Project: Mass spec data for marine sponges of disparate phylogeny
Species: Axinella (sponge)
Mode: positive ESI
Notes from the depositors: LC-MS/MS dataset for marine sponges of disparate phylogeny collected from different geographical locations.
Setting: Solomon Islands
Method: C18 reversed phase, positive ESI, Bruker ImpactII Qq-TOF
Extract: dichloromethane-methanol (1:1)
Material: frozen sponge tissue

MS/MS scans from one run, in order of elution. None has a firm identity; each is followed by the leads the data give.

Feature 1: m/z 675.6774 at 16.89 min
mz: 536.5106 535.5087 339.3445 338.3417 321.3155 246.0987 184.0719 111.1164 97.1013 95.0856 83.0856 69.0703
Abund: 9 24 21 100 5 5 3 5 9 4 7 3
Best ion formula, uncertain: C44H87N2O2+.
Assigned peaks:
m/z 83.0856 C6H11+
m/z 95.0856 C7H11+
m/z 97.1013 C7H13+
m/z 111.1164 C8H15+
m/z 321.3155 C22H41O+
m/z 338.3417 C22H44NO+

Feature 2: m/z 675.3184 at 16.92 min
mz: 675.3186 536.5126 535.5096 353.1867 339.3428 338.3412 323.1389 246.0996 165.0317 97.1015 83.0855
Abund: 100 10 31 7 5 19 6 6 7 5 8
Fragments with one fitting formula: 97.1015 C7H13+, 83.0855 C6H11+.

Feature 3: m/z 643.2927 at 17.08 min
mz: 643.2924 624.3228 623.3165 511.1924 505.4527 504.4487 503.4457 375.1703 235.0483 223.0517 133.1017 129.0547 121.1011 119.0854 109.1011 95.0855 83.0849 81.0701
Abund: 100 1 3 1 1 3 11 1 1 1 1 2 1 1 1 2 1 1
Fragments with one fitting formula: 133.1017 C10H13+, 121.1011 C9H13+, 119.0854 C9H11+, 109.1011 C8H13+, 95.0855 C7H11+, 83.0849 C6H11+, 81.0701 C6H9+.

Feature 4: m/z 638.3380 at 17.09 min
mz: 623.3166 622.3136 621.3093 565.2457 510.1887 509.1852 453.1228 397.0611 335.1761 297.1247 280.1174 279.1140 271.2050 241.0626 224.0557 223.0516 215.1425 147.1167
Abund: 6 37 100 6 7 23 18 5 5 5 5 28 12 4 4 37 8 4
Best ion formula, uncertain: C33H54NO7P2+.
Ranked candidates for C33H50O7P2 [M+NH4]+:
CC(C)(C)c1ccc(OP2OCC3(CO2)COP(=O)(Oc2ccc(C(C)(C)C)cc2C(C)(C)C)OC3)c(C(C)(C)C)c1, p=0.45
none of these, p=0.55
Assigned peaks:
m/z 215.1425 C15H19O+
m/z 241.0626 C11H14O4P+
m/z 271.2050 C19H27O+
m/z 297.1247 C15H22O4P+
m/z 397.0611 C17H19O7P2+
m/z 453.1228 C21H27O7P2+
m/z 509.1852 C25H35O7P2+
m/z 565.2457 C29H43O7P2+ (loss of C4H11N)
m/z 621.3093 C33H51O7P2+ (loss of NH3)

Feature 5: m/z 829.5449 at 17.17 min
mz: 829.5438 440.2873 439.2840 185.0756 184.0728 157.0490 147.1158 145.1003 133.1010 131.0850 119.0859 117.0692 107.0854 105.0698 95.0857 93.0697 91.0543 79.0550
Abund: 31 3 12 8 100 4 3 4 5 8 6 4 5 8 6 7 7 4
Fragments with one fitting formula: 119.0859 C9H11+, 107.0854 C8H11+, 105.0698 C8H9+, 95.0857 C7H11+, 93.0697 C7H9+, 91.0543 C7H7+.

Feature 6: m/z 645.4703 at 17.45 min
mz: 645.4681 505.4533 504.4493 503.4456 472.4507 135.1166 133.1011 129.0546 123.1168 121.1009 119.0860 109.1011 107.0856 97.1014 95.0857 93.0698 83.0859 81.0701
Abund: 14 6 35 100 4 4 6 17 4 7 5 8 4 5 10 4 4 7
Best ion formula, uncertain: C37H66NaO7+.
Assigned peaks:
m/z 81.0701 C6H9+
m/z 95.0857 C7H11+
m/z 97.1014 C7H13+
m/z 109.1011 C8H13+
m/z 119.0860 C9H11+
m/z 121.1009 C9H13+
m/z 123.1168 C9H15+
m/z 129.0546 C6H9O3+
m/z 133.1011 C10H13+
m/z 135.1166 C10H15+
m/z 645.4681 C37H66NaO7+ precursor

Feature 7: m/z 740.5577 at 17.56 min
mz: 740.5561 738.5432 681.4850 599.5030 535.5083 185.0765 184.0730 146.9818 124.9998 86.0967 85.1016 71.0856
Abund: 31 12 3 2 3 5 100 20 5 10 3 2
Likely the lipid PC O-34:4 (C42H78NO7P, [M+H]+).
Assigned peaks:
m/z 86.0967 C5H12N+
m/z 124.9998 C2H6O4P+
m/z 184.0730 C5H15NO4P+
m/z 740.5561 C42H79NO7P+ precursor

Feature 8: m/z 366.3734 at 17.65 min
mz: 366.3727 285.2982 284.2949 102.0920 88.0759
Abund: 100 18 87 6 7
[M+H]+ of C24H47NO; probably N-cyclohexyloctadecanamide, CCCCCCCCCCCCCCCCCC(=O)NC1CCCCC1 or a near isomer. Class: Fatty Acyls.
Ranked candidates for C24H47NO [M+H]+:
N-cyclohexyloctadecanamide, CCCCCCCCCCCCCCCCCC(=O)NC1CCCCC1, p=0.78
none of these, p=0.22
Assigned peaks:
m/z 88.0759 C4H10NO+
m/z 102.0920 C5H12NO+
m/z 284.2949 C18H38NO+ (loss of C6H10)
m/z 366.3727 C24H48NO+ precursor

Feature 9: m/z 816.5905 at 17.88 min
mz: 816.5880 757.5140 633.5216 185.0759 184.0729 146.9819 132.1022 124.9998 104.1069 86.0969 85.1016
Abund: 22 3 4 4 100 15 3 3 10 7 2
Best ion formula, uncertain: C46H84NNaO7P+. Class: Glycerophospholipids.
Assigned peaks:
m/z 86.0969 C5H12N+
m/z 104.1069 C5H14NO+
m/z 146.9819 C2H5NaO4P+
m/z 816.5880 C46H84NNaO7P+ precursor

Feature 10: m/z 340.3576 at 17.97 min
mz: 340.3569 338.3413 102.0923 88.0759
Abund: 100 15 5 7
Likely formula C22H45NO ([M+H]+, ion C22H46NO+).

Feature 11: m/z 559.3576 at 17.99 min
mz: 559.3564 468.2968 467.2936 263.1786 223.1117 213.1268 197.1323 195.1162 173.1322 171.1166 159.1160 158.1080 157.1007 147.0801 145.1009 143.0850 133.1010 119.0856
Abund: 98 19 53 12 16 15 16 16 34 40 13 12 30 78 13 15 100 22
Best ion formula, uncertain: C40H47O2+.
Assigned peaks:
m/z 119.0856 C9H11+
m/z 133.1010 C10H13+
m/z 143.0850 C11H11+
m/z 145.1009 C11H13+
m/z 147.0801 C10H11O+
m/z 157.1007 C12H13+
m/z 159.1160 C12H15+
m/z 171.1166 C13H15+
m/z 173.1322 C13H17+
m/z 195.1162 C15H15+
m/z 197.1323 C15H17+
m/z 213.1268 C15H17O+
m/z 223.1117 C16H15O+
m/z 263.1786 C20H23+
m/z 467.2936 C33H39O2+ (loss of C7H8)
m/z 559.3564 C40H47O2+ precursor

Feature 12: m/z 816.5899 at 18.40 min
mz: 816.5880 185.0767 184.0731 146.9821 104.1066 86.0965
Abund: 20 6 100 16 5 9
Best ion formula, uncertain: C46H84NNaO7P+. Class: Glycerophospholipids.
Assigned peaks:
m/z 86.0965 C5H12N+
m/z 104.1066 C5H14NO+
m/z 146.9821 C2H5NaO4P+
m/z 816.5880 C46H84NNaO7P+ precursor

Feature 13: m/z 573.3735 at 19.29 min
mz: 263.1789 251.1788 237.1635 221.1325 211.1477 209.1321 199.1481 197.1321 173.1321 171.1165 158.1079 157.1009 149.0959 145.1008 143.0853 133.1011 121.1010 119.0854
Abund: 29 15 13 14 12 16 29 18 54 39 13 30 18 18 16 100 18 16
Best ion formula, uncertain: C41H49O2+.
Assigned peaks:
m/z 119.0854 C9H11+
m/z 121.1010 C9H13+
m/z 133.1011 C10H13+
m/z 143.0853 C11H11+
m/z 145.1008 C11H13+
m/z 149.0959 C10H13O+
m/z 157.1009 C12H13+
m/z 171.1165 C13H15+
m/z 173.1321 C13H17+
m/z 197.1321 C15H17+
m/z 199.1481 C15H19+
m/z 209.1321 C16H17+
m/z 211.1477 C16H19+
m/z 221.1325 C17H17+
m/z 237.1635 C18H21+
m/z 251.1788 C19H23+
m/z 263.1789 C20H23+

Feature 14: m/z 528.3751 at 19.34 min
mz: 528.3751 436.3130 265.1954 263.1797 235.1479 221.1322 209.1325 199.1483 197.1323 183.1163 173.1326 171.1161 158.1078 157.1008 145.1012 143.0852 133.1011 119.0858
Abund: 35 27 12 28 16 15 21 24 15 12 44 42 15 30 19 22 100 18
Fragments with one fitting formula: 173.1326 C13H17+, 145.1012 C11H13+, 133.1011 C10H13+, 119.0858 C9H11+.

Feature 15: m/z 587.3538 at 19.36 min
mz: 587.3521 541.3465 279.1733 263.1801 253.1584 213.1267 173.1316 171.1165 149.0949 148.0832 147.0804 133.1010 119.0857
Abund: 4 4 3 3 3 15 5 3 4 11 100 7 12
Formula candidates: C29H51N2O10+, score 0.45. Fragments with one fitting formula: 133.1010 C10H13+, 119.0857 C9H11+.

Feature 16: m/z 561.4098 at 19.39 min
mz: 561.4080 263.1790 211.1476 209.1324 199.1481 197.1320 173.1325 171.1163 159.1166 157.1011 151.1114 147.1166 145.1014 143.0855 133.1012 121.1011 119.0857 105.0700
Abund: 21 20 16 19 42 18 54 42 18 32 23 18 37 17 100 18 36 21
Best ion formula, uncertain: C41H53O+. Class: Prenol lipids.
Assigned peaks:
m/z 105.0700 C8H9+
m/z 119.0857 C9H11+
m/z 121.1011 C9H13+
m/z 133.1012 C10H13+
m/z 143.0855 C11H11+
m/z 145.1014 C11H13+
m/z 147.1166 C11H15+
m/z 151.1114 C10H15O+
m/z 157.1011 C12H13+
m/z 159.1166 C12H15+
m/z 171.1163 C13H15+
m/z 173.1325 C13H17+
m/z 197.1320 C15H17+
m/z 199.1481 C15H19+
m/z 209.1324 C16H17+
m/z 211.1476 C16H19+
m/z 263.1790 C20H23+
m/z 561.4080 C41H53O+ precursor

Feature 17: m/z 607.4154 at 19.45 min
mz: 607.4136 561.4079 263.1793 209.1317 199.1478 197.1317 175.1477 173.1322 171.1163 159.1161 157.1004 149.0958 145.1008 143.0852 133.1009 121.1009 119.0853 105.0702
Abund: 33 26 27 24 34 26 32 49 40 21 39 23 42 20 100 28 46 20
Best ion formula, uncertain: C42H55O3+.
Assigned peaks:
m/z 105.0702 C8H9+
m/z 119.0853 C9H11+
m/z 121.1009 C9H13+
m/z 133.1009 C10H13+
m/z 143.0852 C11H11+
m/z 145.1008 C11H13+
m/z 149.0958 C10H13O+
m/z 157.1004 C12H13+
m/z 159.1161 C12H15+
m/z 171.1163 C13H15+
m/z 173.1322 C13H17+
m/z 175.1477 C13H19+
m/z 197.1317 C15H17+
m/z 199.1478 C15H19+
m/z 209.1317 C16H17+
m/z 263.1793 C20H23+
m/z 561.4079 C41H53O+ (loss of CH2O2)
m/z 607.4136 C42H55O3+ precursor

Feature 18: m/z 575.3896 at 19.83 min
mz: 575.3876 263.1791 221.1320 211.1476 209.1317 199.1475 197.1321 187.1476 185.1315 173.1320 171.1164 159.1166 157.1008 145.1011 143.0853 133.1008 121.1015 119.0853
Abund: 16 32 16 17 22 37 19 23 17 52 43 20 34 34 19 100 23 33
Best ion formula, uncertain: C41H51O2+.
Assigned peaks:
m/z 119.0853 C9H11+
m/z 121.1015 C9H13+
m/z 133.1008 C10H13+
m/z 143.0853 C11H11+
m/z 145.1011 C11H13+
m/z 157.1008 C12H13+
m/z 159.1166 C12H15+
m/z 171.1164 C13H15+
m/z 173.1320 C13H17+
m/z 185.1315 C14H17+
m/z 187.1476 C14H19+
m/z 197.1321 C15H17+
m/z 199.1475 C15H19+
m/z 209.1317 C16H17+
m/z 211.1476 C16H19+
m/z 221.1320 C17H17+
m/z 263.1791 C20H23+
m/z 575.3876 C41H51O2+ precursor

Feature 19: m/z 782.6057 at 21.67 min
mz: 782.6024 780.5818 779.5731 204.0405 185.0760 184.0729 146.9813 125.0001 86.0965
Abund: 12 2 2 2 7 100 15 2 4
Best ion formula, uncertain: C45H85NO7P+.
Assigned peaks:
m/z 86.0965 C5H12N+
m/z 184.0729 C5H15NO4P+
m/z 782.6024 C45H85NO7P+ precursor

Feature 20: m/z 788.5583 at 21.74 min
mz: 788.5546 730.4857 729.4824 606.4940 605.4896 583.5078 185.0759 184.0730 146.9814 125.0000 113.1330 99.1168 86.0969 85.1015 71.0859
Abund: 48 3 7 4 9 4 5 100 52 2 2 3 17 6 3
Best ion formula, uncertain: C44H80NNaO7P+. Class: Glycerophospholipids.
Assigned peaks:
m/z 85.1015 C6H13+
m/z 86.0969 C5H12N+
m/z 146.9814 C2H5NaO4P+
m/z 729.4824 C41H71NaO7P+ (loss of C3H9N)
m/z 788.5546 C44H80NNaO7P+ precursor

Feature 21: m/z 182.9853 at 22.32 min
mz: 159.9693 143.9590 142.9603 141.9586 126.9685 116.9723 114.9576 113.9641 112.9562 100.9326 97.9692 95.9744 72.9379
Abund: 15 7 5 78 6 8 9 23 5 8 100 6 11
Likely inorganic or metal-containing ion.

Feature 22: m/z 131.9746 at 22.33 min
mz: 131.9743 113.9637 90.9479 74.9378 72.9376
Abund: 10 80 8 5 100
Likely inorganic or metal-containing ion.
